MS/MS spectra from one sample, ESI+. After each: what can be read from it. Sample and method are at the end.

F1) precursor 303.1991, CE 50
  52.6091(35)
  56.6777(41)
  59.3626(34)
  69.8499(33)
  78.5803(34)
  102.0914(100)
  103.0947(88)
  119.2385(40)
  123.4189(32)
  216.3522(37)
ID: The ion is C15H28NO5+. The selected precursor is its M+1 isotope peak. Eluted at 2.1 min.

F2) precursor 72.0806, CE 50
  42.0755(13)
  44.0495(23) = C2H6N+ (loss of C2H4)
  55.0545(31) = C4H7+ (loss of NH3)
  60.7794(15)
  67.3749(14)
  72.0807(100) = C4H10N+ (precursor)
ID: C4H10N+; most likely C4H9N as [M+H]+. No structure assigned. Estimated probability 0.88. Eluted at 2.1 min.
Structure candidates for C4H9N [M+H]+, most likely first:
Pyrrolidine, C1CCNC1 (0.18)
butan-1-imine, CCCC=N (0.03)
something else (0.79)

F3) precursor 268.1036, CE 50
  88.5706(12)
  134.4112(12)
  136.0617(100) = C5H6N5+
  141.2592(13)
ID: The ion is C10H14N5O4+. A better scan would help confirm this. Estimated probability 0.94. Eluted at 2.1 min.
Structure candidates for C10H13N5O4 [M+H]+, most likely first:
2-(hydroxymethyl)-5-(2-imino-1H-purin-9-yl)oxolane-3,4-diol, N=c1nc2c(c[nH]1)ncn2C1OC(CO)C(O)C1O (0.17)
Adenosine, Nc1ncnc2c1ncn2C1OC(CO)C(O)C1O (0.04)
2-(6-aminopurin-9-yl)oxane-3,4,5-triol, Nc1ncnc2c1ncn2C1OCC(O)C(O)C1O (0.04)
something else (0.75)

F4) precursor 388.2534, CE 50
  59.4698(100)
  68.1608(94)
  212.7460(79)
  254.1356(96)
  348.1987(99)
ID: Ion formula probably C16H38NO9+. A better scan would help confirm this. Some main peaks are unassigned, so the spectrum may be mixed. The spectrum may be mixed. Eluted at 2.1 min.

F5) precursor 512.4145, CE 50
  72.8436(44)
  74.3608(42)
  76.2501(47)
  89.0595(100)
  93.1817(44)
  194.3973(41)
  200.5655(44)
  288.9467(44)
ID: Ion formula probably C26H58NO8+. A better scan would help confirm this. Some main peaks are unassigned, so the spectrum may be mixed. Eluted at 2.1 min.

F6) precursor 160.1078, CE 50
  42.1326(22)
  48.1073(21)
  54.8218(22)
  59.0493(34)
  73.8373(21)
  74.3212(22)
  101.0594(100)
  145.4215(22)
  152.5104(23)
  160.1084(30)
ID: C6H14N3O2+; most likely C6H13N3O2 as [M+H]+. No structure assigned. Eluted at 2.1 min.

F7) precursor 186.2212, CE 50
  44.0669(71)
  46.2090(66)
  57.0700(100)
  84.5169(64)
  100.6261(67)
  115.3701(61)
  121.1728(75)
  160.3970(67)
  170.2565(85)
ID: The ion is C12H28N+. A better scan would help confirm this. Some main peaks are unassigned, so the spectrum may be mixed. Eluted at 2.1 min.

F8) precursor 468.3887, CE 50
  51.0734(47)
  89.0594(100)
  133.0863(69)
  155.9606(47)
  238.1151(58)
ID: Ion formula probably C24H54NO7+. A better scan would help confirm this. Estimated probability 0.70. Eluted at 2.1 min.
Structure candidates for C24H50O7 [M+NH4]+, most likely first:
Hexaethylene glycol monododecyl ether, CCCCCCCCCCCCOCCOCCOCCOCCOCCOCCO (0.17)
something else (0.83)

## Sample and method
Sample origin: Homo sapiens (uninfected)
Instrument: Thermo Orbitrap Exploris 240
This injection: time: 12 h; treatment: vehicle (DMSO); health: uninfected; material: red blood cells; chromatography: HILIC; Atlantis Premier BEH Z-HILIC (100 x 2.1mm, 1.7um)
Data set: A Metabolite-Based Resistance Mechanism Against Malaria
